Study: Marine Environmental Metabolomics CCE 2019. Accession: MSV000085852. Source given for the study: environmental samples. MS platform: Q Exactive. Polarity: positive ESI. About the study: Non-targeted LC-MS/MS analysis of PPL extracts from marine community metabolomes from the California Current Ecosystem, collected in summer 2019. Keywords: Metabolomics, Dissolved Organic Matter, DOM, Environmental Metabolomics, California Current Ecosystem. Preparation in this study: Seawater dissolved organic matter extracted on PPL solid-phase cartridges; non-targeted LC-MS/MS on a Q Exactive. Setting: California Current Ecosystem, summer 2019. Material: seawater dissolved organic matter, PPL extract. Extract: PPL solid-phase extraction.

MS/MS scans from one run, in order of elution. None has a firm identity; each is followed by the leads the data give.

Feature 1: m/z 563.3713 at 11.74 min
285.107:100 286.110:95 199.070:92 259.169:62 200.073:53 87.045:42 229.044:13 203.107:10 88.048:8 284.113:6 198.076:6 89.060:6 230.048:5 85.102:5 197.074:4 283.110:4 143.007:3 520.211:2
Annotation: Best ion formula, uncertain: C34H52NaO5+. Another ion of the same compound would help confirm this. Some main peaks are unassigned, so the spectrum may be mixed.

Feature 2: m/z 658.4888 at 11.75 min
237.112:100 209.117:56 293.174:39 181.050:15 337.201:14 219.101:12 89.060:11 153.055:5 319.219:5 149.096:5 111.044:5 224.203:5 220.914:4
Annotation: Small ions: 153.055 C8H9O3+, 89.060 C4H9O2+.

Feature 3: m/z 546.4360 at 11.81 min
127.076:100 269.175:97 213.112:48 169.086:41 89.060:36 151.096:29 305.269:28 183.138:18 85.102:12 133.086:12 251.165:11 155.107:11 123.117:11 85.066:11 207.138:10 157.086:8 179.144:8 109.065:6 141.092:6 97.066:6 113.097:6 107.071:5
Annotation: Best ion formula, uncertain: C30H60NO7+.
Assigned peaks: m/z 305.269 C17H37O4+; m/z 269.175 C15H25O4+; m/z 251.165 C15H23O3+; m/z 213.112 C11H17O4+; m/z 207.138 C13H19O2+; m/z 183.138 C11H19O2+; m/z 179.144 C12H19O+; m/z 169.086 C9H13O3+; m/z 157.086 C8H13O3+; m/z 155.107 C9H15O2+; m/z 151.096 C6H15O4+; m/z 141.092 C8H13O2+; m/z 127.076 C7H11O2+; m/z 123.117 C9H15+; m/z 113.097 C7H13O+; m/z 109.065 C7H9O+; m/z 107.071 C4H11O3+; m/z 97.066 C6H9O+; m/z 85.102 C6H13+; m/z 85.066 C5H9O+

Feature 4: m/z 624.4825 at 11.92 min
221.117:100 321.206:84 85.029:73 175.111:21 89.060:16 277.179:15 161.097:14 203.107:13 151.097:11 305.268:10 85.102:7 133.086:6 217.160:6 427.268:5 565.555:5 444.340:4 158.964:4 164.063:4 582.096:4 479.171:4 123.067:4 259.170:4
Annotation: Best ion formula, uncertain: C36H66NO7+. Another ion of the same compound would help confirm this.
Assigned peaks: m/z 321.206 C19H29O4+; m/z 305.268 C17H37O4+; m/z 221.117 C13H17O3+; m/z 217.160 C15H21O+; m/z 203.107 C13H15O2+; m/z 161.097 C11H13O+; m/z 151.097 C6H15O4+; m/z 85.102 C6H13+; m/z 85.029 C4H5O2+

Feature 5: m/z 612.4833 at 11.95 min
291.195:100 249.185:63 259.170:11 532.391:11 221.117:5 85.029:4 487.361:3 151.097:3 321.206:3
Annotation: C35H66NO7+; most likely C35H62O7 as [M+NH4]+. No structure assigned. This scan alone may not settle the call.
Assigned peaks: m/z 291.195 C18H27O3+; m/z 259.170 C17H23O2+; m/z 249.185 C16H25O2+; m/z 85.029 C4H5O2+

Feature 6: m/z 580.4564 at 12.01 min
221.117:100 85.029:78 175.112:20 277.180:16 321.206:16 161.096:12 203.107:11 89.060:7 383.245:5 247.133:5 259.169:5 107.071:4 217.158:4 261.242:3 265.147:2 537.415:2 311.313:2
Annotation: Best ion formula, uncertain: C34H62NO6+. Another ion of the same compound would help confirm this.
Assigned peaks: m/z 383.245 C21H35O6+; m/z 321.206 C19H29O4+; m/z 277.180 C17H25O3+; m/z 259.169 C17H23O2+; m/z 247.133 C15H19O3+; m/z 221.117 C13H17O3+; m/z 203.107 C13H15O2+; m/z 175.112 C12H15O+; m/z 161.096 C11H13O+; m/z 85.029 C4H5O2+

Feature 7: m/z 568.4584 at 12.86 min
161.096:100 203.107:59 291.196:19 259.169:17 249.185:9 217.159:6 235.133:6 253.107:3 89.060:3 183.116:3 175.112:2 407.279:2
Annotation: Best ion formula, uncertain: C33H62NO6+.
Assigned peaks: m/z 291.196 C18H27O3+; m/z 259.169 C17H23O2+; m/z 249.185 C16H25O2+; m/z 235.133 C14H19O3+; m/z 217.159 C15H21O+; m/z 203.107 C13H15O2+; m/z 161.096 C11H13O+
